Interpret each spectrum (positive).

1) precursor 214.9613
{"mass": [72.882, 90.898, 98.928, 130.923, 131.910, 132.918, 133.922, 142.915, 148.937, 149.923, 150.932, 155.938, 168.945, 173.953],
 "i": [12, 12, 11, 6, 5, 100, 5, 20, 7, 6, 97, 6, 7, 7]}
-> Reads as inorganic or metal-containing ion. RT = 2.3 min

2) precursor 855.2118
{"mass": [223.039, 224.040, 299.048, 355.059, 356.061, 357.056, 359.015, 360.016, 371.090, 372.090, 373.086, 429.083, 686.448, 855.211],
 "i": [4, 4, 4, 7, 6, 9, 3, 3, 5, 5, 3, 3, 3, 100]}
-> Tentative composition C42H40NaO18+. RT = 7.6 min

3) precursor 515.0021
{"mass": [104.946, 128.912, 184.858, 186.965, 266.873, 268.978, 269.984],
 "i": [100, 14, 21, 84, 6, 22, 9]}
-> Reads as inorganic or metal-containing ion. RT = 5.9 min

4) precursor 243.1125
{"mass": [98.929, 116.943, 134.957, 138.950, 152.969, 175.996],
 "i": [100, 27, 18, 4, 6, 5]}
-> Reads as inorganic or metal-containing ion. RT = 5.0 min

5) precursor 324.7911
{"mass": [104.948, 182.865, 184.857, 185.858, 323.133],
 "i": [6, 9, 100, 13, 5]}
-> Reads as inorganic or metal-containing ion. RT = 7.0 min

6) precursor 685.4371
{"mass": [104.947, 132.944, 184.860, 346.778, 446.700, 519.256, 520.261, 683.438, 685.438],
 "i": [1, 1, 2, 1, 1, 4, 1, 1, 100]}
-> Tentative composition C42H63NaO4P+. This ion alone may not settle the call. RT = 7.1 min

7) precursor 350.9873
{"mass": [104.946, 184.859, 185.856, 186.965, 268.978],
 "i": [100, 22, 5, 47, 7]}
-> Reads as inorganic or metal-containing ion. RT = 6.0 min

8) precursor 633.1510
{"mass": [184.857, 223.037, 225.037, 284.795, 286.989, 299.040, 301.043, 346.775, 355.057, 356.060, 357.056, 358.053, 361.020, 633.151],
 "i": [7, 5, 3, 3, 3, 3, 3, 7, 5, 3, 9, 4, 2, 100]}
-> Tentative composition C33H31Cl2N4O3S+. RT = 6.6 min.
Assigned peaks: 633.151 precursor; 225.037 C14H9OS+; 223.037 C9H8ClN4O+

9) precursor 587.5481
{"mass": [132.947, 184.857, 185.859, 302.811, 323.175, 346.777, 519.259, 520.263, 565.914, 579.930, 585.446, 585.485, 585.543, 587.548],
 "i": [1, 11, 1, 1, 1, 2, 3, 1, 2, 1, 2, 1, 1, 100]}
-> Reads as inorganic or metal-containing ion. RT = 7.0 min

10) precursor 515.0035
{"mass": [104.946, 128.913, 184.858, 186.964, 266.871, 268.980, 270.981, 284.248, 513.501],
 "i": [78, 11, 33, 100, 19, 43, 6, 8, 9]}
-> Reads as inorganic or metal-containing ion. RT = 6.1 min

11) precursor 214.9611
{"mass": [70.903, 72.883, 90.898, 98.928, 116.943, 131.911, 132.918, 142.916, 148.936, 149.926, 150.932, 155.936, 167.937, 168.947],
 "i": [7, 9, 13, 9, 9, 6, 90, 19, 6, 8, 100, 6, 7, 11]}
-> Reads as inorganic or metal-containing ion. RT = 2.3 min

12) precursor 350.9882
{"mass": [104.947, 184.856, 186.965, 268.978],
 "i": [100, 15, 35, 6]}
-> Reads as inorganic or metal-containing ion. RT = 5.9 min

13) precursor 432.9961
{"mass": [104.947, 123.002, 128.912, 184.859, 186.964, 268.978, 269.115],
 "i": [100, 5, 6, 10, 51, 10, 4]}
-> Reads as inorganic or metal-containing ion. RT = 5.7 min

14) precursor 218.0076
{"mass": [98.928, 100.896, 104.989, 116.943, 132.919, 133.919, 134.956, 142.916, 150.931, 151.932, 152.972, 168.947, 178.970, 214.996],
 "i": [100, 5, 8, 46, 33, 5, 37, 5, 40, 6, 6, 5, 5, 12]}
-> Reads as inorganic or metal-containing ion. RT = 2.5 min

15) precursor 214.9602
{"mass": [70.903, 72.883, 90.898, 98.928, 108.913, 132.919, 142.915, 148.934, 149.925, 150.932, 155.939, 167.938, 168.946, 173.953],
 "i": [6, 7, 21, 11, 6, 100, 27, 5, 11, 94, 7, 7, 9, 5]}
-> Reads as inorganic or metal-containing ion. RT = 2.2 min

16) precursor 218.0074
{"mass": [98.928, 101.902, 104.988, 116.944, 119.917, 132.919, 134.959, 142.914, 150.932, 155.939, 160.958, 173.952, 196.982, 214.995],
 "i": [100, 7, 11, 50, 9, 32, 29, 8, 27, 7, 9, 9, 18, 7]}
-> Reads as inorganic or metal-containing ion. RT = 2.8 min

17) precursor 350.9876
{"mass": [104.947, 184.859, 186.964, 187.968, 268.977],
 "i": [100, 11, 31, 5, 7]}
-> Reads as inorganic or metal-containing ion. RT = 5.8 min

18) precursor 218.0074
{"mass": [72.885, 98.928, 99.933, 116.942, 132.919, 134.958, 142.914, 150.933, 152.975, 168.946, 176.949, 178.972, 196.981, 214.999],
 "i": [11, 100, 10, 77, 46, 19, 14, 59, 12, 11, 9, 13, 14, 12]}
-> Reads as inorganic or metal-containing ion. RT = 2.9 min

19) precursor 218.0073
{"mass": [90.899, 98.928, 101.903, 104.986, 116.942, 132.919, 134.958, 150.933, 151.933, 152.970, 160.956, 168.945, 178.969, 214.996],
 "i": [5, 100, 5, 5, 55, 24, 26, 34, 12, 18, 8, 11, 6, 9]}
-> Reads as inorganic or metal-containing ion. RT = 2.8 min

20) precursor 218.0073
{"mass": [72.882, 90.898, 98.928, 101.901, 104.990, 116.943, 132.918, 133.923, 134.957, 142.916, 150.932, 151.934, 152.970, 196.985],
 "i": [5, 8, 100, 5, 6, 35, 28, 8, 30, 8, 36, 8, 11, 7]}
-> Reads as inorganic or metal-containing ion. RT = 2.5 min

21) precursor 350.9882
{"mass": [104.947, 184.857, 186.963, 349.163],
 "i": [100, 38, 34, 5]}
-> Reads as inorganic or metal-containing ion. RT = 6.1 min

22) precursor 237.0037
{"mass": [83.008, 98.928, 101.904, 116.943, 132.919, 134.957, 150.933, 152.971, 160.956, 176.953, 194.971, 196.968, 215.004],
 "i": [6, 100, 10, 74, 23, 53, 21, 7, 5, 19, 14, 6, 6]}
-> Reads as inorganic or metal-containing ion. RT = 2.4 min

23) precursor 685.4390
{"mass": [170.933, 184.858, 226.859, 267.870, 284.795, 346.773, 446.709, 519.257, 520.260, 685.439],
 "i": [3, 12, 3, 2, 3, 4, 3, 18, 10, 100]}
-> Tentative composition C42H63NaO4P+. This ion alone may not settle the call. RT = 6.5 min

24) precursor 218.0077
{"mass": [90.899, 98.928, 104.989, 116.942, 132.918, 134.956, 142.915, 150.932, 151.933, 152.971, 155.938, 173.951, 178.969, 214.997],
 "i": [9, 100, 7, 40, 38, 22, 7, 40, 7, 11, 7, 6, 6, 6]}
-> Reads as inorganic or metal-containing ion. RT = 2.3 min

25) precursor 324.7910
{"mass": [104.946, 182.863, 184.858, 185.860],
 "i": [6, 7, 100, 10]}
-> Reads as inorganic or metal-containing ion. RT = 6.9 min

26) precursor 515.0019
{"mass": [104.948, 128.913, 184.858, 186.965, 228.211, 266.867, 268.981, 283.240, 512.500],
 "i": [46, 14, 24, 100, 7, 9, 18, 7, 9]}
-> Reads as inorganic or metal-containing ion. RT = 6.1 min

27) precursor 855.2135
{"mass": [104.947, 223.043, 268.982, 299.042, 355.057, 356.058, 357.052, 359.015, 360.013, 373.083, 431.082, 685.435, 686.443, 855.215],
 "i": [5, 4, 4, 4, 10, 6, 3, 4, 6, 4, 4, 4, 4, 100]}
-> Tentative composition C42H40NaO18+. RT = 7.6 min.
Assigned peaks: 855.215 precursor; 373.083 C24H14NaO3+; 355.057 C20H12NaO5+; 223.043 C5H12NaO8+

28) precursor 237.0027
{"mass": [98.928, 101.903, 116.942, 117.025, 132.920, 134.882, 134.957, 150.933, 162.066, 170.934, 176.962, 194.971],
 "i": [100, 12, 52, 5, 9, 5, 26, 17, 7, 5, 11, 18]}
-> Reads as inorganic or metal-containing ion. RT = 2.7 min

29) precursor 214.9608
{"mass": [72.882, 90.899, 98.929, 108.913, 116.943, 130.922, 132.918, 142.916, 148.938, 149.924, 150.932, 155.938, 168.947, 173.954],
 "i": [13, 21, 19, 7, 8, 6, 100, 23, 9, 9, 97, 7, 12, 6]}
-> Reads as inorganic or metal-containing ion. RT = 2.3 min

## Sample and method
MS platform: impact HD
Run type: blank
Project: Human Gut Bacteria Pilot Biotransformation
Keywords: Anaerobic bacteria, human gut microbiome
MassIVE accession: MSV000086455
